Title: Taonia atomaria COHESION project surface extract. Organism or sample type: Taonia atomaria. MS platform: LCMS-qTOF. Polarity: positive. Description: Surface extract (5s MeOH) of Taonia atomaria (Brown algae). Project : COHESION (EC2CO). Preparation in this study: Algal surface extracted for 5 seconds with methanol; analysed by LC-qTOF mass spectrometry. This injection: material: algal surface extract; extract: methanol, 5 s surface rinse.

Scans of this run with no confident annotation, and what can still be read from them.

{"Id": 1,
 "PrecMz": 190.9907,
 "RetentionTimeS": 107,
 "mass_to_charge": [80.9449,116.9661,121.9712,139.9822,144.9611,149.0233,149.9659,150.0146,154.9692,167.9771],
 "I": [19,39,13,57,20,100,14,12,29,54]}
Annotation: Reads as calcium adduct ion (CaC4H9NO3S+). Confidence 0.61.

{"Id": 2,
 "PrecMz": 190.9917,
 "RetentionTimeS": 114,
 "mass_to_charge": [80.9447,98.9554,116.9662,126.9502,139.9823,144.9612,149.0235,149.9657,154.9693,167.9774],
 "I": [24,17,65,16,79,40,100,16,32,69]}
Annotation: Likely inorganic or metal-containing ion. Confidence 0.80.

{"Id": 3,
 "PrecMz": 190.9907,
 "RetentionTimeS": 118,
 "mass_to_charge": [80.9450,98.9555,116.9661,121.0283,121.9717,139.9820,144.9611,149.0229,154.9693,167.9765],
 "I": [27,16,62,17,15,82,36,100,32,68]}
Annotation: Reads as calcium adduct ion (CaC4H9NO3S+). Confidence 0.61.

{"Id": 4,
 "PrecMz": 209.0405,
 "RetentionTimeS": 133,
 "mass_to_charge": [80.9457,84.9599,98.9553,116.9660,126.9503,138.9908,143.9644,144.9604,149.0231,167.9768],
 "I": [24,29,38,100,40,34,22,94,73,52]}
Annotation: Likely inorganic or metal-containing ion. Confidence 0.80.

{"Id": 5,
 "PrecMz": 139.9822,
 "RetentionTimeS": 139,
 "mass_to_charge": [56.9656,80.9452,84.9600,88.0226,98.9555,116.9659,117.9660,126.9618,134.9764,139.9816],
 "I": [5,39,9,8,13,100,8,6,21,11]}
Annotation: Likely inorganic or metal-containing ion. Confidence 0.80.

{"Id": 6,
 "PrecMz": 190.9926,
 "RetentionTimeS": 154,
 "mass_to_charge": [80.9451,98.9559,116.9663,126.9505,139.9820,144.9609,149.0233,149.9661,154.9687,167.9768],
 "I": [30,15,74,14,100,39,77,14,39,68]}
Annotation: Reads as calcium adduct ion (CaC4H9NO3S+). Confidence 0.61.

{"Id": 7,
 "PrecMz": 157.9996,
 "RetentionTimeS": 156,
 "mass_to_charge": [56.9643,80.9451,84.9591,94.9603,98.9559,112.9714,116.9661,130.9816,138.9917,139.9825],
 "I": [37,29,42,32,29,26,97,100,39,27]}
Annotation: Likely inorganic or metal-containing ion. Confidence 0.80.

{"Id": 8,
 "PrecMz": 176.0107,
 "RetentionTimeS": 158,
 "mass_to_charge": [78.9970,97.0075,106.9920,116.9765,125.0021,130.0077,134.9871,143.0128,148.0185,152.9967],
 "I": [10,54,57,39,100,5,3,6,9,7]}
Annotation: Tentative formulas, best first: C4H6N3O3S+ (score 0.59, explains 57%). Top candidate: [M+H]+ of C4H5N3O3S. Assuming C4H6N3O3S+: fragments: 148.0185 C3H6N3O2S+, 130.0077 C3H4N3OS+. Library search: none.

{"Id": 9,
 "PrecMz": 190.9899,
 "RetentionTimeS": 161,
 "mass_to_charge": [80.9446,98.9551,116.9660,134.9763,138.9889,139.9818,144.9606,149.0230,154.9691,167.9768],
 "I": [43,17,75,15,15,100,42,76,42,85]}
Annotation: Reads as calcium adduct ion (CaC4H9NO3S+). Confidence 0.61.

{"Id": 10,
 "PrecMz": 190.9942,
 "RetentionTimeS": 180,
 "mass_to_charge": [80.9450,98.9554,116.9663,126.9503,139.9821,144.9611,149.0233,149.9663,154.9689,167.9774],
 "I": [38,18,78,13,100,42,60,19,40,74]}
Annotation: Likely inorganic or metal-containing ion. Confidence 0.80.

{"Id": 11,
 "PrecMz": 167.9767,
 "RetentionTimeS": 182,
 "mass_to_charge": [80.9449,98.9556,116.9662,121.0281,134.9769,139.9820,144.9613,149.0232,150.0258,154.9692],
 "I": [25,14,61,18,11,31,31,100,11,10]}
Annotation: Neutral losses: CO to 139.9820. Formula: undetermined. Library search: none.

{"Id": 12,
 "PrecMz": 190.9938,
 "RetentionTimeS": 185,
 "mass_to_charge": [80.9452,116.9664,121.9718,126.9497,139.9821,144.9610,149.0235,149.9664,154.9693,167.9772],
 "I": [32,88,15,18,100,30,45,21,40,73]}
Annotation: Likely inorganic or metal-containing ion. Confidence 0.80.

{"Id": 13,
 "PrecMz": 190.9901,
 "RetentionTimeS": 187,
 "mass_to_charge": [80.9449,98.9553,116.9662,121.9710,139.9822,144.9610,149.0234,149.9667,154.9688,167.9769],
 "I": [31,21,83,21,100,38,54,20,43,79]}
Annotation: Likely inorganic or metal-containing ion. Confidence 0.80.

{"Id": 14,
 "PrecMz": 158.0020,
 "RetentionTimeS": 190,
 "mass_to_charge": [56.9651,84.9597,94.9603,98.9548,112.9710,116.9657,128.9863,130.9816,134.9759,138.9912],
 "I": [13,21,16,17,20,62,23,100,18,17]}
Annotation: Likely inorganic or metal-containing ion. Confidence 0.80.

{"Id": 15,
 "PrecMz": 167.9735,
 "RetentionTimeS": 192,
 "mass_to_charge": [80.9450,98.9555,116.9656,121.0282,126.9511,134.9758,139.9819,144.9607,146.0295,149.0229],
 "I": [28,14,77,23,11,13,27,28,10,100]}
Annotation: Likely inorganic or metal-containing ion. Confidence 0.80.

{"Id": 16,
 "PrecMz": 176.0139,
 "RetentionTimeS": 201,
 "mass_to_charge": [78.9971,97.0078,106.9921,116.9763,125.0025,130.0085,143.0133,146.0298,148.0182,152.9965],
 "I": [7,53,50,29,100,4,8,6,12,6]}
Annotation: Reads as calcium adduct ion (CaC8H8O2+). Confidence 0.65.

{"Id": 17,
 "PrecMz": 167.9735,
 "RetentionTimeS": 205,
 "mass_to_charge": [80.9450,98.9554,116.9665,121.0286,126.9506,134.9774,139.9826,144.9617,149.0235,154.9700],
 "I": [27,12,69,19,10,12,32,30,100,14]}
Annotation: Likely inorganic or metal-containing ion. Confidence 0.80.

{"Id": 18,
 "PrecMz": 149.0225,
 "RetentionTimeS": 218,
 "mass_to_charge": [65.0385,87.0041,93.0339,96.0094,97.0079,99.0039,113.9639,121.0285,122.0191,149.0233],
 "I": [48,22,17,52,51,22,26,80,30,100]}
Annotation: Neutral losses: CO to 121.0285. Peaks explained: 121.0285 C7H5O2+, 93.0339 C6H5O+, 65.0385 C5H5+. The ion is C8H5O3+.

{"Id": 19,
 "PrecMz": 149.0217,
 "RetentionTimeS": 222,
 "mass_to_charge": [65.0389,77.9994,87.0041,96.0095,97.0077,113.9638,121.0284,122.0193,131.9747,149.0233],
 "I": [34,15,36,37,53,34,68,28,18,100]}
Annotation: Neutral losses: CO to 121.0284. Main product ions: 121.0284 C7H5O2+, 65.0389 C5H5+. The ion is C8H5O3+.

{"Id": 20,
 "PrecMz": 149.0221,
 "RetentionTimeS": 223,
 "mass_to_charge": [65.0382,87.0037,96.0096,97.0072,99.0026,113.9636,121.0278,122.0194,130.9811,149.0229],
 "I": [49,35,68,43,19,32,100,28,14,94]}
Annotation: Neutral losses: CO to 121.0278. Assigned ions: 121.0278 C7H5O2+, 65.0382 C5H5+. The ion is C8H5O3+.

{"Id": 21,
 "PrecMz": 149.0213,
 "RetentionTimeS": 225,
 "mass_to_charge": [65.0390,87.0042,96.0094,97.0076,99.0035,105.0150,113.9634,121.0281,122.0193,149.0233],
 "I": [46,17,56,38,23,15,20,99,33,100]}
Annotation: Neutral losses: CO to 121.0281. Best ion formula, uncertain: C8H5O3+. This scan alone may not settle the call.

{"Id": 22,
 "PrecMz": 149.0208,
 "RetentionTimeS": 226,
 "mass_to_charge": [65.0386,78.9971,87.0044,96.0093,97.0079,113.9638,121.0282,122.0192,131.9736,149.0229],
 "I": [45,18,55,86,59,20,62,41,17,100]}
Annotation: Peaks explained: 121.0282 C7H5O2+, 65.0386 C5H5+. The ion is C8H5O3+.

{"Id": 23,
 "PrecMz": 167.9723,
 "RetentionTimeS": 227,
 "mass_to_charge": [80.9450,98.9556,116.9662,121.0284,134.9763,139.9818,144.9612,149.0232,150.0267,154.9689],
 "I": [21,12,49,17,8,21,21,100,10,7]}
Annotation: Likely inorganic or metal-containing ion. Confidence 0.80.

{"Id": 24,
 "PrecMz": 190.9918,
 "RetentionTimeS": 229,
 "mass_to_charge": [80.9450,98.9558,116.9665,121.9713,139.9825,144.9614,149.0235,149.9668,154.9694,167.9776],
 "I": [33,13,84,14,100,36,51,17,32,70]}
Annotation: Reads as calcium adduct ion (CaC4H9NO3S+). Confidence 0.61.

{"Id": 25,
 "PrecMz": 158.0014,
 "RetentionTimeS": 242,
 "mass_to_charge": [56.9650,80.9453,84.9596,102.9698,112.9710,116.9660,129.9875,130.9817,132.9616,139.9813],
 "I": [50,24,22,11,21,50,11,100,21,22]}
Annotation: Likely inorganic or metal-containing ion. Confidence 0.80.

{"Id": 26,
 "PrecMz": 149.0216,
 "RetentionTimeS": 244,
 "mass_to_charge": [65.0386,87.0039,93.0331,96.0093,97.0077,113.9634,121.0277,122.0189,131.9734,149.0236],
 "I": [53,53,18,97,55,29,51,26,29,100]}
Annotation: Neutral losses: CO to 121.0277. Assigned ions: 121.0277 C7H5O2+, 65.0386 C5H5+. The ion is C8H5O3+. Much of the strong signal is not assigned to this ion.

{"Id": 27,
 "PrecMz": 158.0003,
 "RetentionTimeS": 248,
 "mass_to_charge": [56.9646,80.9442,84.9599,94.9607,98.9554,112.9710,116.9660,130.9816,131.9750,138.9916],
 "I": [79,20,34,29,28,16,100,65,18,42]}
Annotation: Likely inorganic or metal-containing ion. Confidence 0.80.

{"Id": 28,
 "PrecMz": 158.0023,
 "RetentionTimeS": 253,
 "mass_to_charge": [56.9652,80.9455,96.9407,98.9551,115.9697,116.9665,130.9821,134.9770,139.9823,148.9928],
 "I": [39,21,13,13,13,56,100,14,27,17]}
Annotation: Likely inorganic or metal-containing ion. Confidence 0.80.

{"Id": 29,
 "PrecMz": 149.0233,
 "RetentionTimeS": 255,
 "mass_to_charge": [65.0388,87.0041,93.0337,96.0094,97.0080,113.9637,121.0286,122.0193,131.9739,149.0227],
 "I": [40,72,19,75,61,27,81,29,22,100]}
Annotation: Neutral losses: CO to 121.0286. Peaks explained: 121.0286 C7H5O2+, 93.0337 C6H5O+, 65.0388 C5H5+. The ion is C8H5O3+.

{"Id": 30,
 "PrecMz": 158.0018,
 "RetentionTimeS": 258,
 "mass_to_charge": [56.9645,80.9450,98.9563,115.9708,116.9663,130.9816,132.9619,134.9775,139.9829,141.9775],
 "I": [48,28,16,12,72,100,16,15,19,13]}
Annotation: Likely inorganic or metal-containing ion. Confidence 0.80.

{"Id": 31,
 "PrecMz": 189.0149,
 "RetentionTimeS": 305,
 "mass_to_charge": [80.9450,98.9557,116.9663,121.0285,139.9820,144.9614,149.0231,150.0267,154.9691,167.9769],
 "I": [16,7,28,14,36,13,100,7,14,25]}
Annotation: Likely inorganic or metal-containing ion. Confidence 0.80.

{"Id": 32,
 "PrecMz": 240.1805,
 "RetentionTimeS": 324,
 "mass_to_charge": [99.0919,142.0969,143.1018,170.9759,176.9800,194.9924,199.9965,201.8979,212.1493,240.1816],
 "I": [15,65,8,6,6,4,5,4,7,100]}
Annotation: Peaks explained: 142.0969 C6H12N3O+, 99.0919 C5H11N2+. Best ion formula, uncertain: C11H22N5O+. Confidence 0.56.
Candidates for C11H21N5O [M+H]+, with the chance of each: 32% 4,6-bis(diethylamino)-1H-1,3,5-triazin-2-one, CCN(CC)c1nc(N(CC)CC)[nH]c(=O)n1; 68% other

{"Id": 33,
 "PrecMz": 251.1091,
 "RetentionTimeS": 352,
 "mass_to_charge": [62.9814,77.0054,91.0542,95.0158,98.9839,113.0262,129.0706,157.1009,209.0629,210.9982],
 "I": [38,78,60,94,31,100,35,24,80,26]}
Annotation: Neutral losses: C3H6 to 209.0629. Fragments with one fitting formula: 157.1009 C12H13+, 129.0706 C10H9+, 91.0542 C7H7+. Often a marker: 91.0542 (benzyl or tropylium); isomers are possible. Formula: undetermined. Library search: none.

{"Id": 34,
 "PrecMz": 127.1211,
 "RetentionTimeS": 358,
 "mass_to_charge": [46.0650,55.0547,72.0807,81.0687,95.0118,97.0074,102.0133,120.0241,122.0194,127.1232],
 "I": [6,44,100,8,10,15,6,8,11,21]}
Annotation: Assigned ions: 72.0807 C4H10N+, 55.0547 C4H7+. Likely formula C7H14N2 ([M+H]+, ion C7H15N2+). Confidence 0.90.
